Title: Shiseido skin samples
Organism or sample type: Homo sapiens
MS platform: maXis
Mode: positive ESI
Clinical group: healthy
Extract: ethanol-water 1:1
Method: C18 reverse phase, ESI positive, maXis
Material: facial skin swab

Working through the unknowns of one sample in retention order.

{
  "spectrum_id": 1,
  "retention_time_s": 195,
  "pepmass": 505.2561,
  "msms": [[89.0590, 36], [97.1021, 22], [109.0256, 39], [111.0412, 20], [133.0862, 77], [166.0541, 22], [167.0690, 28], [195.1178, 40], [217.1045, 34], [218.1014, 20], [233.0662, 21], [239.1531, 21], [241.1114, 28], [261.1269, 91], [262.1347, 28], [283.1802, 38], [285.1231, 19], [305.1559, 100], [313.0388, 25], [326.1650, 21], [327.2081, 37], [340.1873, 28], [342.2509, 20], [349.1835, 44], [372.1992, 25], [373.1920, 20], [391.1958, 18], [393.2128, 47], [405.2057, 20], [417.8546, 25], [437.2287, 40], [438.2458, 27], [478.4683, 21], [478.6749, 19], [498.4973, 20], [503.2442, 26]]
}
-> Small ions: 97.1021 C7H13+, 89.0590 C4H9O2+. Formula: undetermined. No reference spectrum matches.

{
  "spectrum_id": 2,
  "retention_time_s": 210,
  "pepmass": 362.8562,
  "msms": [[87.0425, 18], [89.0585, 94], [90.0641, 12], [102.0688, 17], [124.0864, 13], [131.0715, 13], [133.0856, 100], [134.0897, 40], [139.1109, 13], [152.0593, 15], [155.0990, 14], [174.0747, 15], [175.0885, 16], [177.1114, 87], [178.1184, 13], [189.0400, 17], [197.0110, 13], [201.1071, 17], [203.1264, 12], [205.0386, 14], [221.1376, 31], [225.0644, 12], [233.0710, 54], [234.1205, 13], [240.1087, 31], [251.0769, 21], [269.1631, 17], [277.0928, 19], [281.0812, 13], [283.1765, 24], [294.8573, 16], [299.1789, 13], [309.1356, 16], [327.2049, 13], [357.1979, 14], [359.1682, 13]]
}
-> Small ions: 89.0585 C4H9O2+, 87.0425 C4H7O2+. Formula: undetermined. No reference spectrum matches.

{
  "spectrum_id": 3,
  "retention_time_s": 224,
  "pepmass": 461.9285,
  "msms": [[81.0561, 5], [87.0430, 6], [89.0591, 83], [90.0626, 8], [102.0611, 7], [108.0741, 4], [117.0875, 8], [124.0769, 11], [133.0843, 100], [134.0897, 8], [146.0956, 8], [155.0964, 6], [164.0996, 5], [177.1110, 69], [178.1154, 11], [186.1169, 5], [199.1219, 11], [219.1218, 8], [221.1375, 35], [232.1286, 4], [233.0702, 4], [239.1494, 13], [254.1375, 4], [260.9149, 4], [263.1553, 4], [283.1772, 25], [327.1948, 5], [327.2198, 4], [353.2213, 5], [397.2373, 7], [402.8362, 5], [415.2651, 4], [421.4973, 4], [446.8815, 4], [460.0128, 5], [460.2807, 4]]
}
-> Small ions: 89.0591 C4H9O2+, 87.0430 C4H7O2+. Formula: undetermined. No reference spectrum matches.
